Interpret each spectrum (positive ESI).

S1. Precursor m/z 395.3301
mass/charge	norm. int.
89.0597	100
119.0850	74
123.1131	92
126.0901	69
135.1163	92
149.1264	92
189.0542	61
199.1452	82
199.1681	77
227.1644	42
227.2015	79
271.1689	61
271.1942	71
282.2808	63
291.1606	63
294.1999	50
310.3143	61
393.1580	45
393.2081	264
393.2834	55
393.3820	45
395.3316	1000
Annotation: Fragments with one fitting formula: 135.1163 C10H15+, 119.0850 C9H11+, 89.0597 C4H9O2+. Possible markers: 89.0597 (polyethylene glycol unit). Elutes at 9.3 min.

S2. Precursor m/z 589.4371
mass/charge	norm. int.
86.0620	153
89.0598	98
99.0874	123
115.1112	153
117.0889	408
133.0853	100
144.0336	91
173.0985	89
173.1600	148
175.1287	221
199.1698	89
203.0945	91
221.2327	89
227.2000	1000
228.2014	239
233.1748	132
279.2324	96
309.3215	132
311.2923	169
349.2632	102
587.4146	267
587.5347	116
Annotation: Fragments with one fitting formula: 89.0598 C4H9O2+. Elutes at 8.5 min.

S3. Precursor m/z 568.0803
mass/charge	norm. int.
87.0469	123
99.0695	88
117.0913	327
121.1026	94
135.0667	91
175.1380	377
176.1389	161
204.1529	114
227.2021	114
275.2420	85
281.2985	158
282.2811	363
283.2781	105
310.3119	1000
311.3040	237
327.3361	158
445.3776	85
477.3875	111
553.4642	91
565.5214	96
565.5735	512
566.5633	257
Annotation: Fragments with one fitting formula: 117.0913 C6H13O2+. Elutes at 8.9 min.

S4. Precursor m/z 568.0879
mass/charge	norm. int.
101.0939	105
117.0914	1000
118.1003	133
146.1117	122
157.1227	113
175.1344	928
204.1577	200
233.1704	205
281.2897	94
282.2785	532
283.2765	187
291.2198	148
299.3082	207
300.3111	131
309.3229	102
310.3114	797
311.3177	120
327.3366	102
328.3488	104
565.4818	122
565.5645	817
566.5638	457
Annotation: Fragments with one fitting formula: 157.1227 C9H17O2+, 117.0914 C6H13O2+. Elutes at 8.9 min.

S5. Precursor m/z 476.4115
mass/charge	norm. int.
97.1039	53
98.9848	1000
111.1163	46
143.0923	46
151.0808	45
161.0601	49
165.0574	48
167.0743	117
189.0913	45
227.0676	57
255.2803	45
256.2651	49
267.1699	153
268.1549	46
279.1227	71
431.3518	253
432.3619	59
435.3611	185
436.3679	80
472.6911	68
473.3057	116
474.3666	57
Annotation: Ion formula probably C30H54NO3+. A better scan would help confirm this. Much of the strong signal is not assigned to this ion. Elutes at 9.4 min.

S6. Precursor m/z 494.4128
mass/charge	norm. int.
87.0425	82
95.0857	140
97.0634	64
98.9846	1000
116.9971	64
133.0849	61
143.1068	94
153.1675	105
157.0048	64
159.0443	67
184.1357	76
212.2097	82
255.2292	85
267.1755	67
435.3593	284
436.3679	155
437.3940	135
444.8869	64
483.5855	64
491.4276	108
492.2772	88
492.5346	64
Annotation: Fragments with one fitting formula: 143.1068 C8H15O2+, 95.0857 C7H11+. Elutes at 9.0 min.

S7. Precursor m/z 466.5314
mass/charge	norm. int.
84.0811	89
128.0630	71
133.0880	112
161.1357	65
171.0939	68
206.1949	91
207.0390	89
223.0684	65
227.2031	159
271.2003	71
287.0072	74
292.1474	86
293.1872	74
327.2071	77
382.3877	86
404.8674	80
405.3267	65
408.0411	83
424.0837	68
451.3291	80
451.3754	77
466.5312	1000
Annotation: Ion formula probably C32H68N+. A better scan would help confirm this. Elutes at 8.4 min.

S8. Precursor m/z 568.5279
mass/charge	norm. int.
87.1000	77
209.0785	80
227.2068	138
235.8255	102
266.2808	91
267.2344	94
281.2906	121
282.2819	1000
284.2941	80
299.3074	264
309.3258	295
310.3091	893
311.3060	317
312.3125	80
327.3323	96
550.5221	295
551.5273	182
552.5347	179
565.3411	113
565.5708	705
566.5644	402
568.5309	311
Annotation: Ion formula probably C35H70NO4+. Elutes at 9.5 min.

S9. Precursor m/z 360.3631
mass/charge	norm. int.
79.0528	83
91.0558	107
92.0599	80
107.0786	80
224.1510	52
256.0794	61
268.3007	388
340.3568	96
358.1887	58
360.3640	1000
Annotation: [M]+ of C25H46N; a weak lead is Cetalkonium, CCCCCCCCCCCCCCCC[N+](C)(C)Cc1ccccc1 or something close to it. Elutes at 9.7 min.

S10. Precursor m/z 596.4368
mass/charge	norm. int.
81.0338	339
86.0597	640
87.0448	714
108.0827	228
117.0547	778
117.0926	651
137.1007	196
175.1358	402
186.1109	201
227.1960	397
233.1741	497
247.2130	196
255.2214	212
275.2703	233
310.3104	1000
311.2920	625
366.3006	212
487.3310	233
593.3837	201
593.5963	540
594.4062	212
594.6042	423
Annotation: Fragments with one fitting formula: 117.0547 C5H9O3+, 87.0448 C4H7O2+, 86.0597 C4H8NO+, 81.0338 C5H5O+. Elutes at 8.7 min.

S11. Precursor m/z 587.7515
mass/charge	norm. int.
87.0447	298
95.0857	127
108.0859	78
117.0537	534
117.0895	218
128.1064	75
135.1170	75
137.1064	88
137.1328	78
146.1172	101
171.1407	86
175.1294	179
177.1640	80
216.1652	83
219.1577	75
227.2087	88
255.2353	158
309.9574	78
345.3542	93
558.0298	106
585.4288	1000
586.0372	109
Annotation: Fragments with one fitting formula: 137.1328 C10H17+, 137.1064 C8H13N2+, 135.1170 C10H15+, 117.0537 C5H9O3+, 95.0857 C7H11+, 87.0447 C4H7O2+. Elutes at 8.7 min.

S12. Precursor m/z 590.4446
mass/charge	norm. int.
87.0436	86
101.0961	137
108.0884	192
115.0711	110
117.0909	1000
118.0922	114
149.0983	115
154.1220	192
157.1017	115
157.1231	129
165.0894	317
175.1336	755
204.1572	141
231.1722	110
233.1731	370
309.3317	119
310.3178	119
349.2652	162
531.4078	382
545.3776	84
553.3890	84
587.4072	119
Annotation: Fragments with one fitting formula: 157.1017 C12H13+, 87.0436 C4H7O2+. Elutes at 9.2 min.

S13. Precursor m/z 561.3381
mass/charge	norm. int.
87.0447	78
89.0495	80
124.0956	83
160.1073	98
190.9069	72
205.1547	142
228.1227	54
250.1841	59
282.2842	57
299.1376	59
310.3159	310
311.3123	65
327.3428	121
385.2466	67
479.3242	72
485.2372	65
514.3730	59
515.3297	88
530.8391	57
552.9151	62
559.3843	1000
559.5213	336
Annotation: Fragments with one fitting formula: 160.1073 C6H14N3O2+, 87.0447 C4H7O2+. Elutes at 9.7 min.

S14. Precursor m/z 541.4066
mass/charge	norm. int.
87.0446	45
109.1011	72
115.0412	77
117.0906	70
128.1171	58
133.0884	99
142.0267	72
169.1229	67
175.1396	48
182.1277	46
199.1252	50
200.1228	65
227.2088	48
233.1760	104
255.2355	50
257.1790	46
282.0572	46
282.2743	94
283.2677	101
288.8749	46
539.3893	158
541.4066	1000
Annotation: Fragments with one fitting formula: 169.1229 C10H17O2+, 128.1171 C6H14N3+, 109.1011 C8H13+, 87.0446 C4H7O2+. Elutes at 8.5 min.

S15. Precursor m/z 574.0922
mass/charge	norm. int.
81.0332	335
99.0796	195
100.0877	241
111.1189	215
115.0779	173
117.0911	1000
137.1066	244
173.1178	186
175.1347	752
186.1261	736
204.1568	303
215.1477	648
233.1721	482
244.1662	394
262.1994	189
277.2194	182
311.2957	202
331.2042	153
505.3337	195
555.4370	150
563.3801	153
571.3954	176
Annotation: Fragments with one fitting formula: 173.1178 C9H17O3+, 137.1066 C8H13N2+, 117.0911 C6H13O2+. Elutes at 8.9 min.

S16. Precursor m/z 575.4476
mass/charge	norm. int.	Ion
131.0686	79
171.1395	1000
172.1414	229
189.1155	54
199.1694	438	C12H23O2+
200.1738	92
227.2000	588	C14H27O2+
233.1704	97
255.2325	974	C16H31O2+
256.2357	240
280.6899	50
305.2530	53
387.3093	72	C22H43O5+ (loss of C10H20O3)
404.3817	50
557.4540	165
558.4695	64
559.4794	84
572.4214	63
572.5383	54
573.3538	53
573.4441	62
573.5949	63
Annotation: Ion formula probably C32H63O8+. A better scan would help confirm this. Elutes at 8.7 min.

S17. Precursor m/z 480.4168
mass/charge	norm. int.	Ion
81.9841	114
86.0631	107
87.0435	101
93.0713	79
97.1019	91	C7H13+
98.9833	1000	H4O4P+
99.9864	82
121.0614	73
135.0019	104
173.0208	91
218.0545	73
234.0965	79
267.1720	136	C12H28O4P+
268.1692	205
283.1194	69
284.1762	63
348.1837	66
352.9222	66
384.9677	101
460.4154	85
465.3539	73
478.4481	104
Annotation: Ion C26H59NO4P+, likely [M+NH4]+ of C26H55O4P; structure open. Class: Organic phosphoric acids and derivatives. A better scan would help confirm this. Elutes at 9.0 min.
Structure candidates for C26H55O4P [M+NH4]+, most likely first: didodecyl ethyl phosphate, CCCCCCCCCCCCOP(=O)(OCC)OCCCCCCCCCCCC, p=0.26 | none of these, p=0.74

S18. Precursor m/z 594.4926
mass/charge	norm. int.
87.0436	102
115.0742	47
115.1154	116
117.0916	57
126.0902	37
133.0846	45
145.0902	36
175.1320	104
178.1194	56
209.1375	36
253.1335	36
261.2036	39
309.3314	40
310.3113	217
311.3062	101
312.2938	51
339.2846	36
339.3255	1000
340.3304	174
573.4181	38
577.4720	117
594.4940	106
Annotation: Ion formula probably C32H68NO8+. This ion alone may not settle the call. Much of the strong signal is not assigned to this ion. Elutes at 8.6 min.

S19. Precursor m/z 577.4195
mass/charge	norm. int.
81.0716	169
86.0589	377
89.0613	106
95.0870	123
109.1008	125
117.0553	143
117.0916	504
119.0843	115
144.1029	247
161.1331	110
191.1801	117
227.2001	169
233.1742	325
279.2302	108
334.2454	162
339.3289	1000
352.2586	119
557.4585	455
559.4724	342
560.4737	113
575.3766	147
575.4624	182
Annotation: Fragments with one fitting formula: 161.1331 C12H17+, 117.0916 C6H13O2+, 117.0553 C5H9O3+, 109.1008 C8H13+, 86.0589 C4H8NO+. Elutes at 8.6 min.

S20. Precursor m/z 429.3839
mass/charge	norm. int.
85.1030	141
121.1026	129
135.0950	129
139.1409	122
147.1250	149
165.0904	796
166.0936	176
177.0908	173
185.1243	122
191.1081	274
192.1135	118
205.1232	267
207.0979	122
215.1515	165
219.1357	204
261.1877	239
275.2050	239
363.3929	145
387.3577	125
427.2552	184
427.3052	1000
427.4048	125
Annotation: No confident match or formula. Elutes at 9.6 min.

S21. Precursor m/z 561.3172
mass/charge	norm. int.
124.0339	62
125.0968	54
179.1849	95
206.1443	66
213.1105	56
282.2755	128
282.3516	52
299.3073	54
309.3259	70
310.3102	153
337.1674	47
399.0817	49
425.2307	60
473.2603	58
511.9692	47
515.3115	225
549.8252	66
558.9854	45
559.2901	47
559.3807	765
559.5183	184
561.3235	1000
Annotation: Precursor loses CH2O2 to 515.3115. Fragments with one fitting formula: 125.0968 C8H13O+. Elutes at 9.8 min.

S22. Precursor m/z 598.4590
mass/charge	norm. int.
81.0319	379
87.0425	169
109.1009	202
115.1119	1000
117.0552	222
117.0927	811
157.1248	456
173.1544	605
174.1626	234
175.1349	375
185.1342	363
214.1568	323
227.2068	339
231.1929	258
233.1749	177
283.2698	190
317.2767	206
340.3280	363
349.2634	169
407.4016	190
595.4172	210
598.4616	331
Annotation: Fragments with one fitting formula: 117.0552 C5H9O3+, 115.1119 C7H15O+, 109.1009 C8H13+. Elutes at 8.6 min.

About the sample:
Organism: Homo sapiens
MS platform: maXis
Study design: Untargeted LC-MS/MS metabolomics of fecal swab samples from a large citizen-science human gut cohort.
Material: feces
Extract: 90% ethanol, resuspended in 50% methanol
Clinical group: unhealthy (not otherwise specified)
Dataset: AmericanGut3K dataset
Accession: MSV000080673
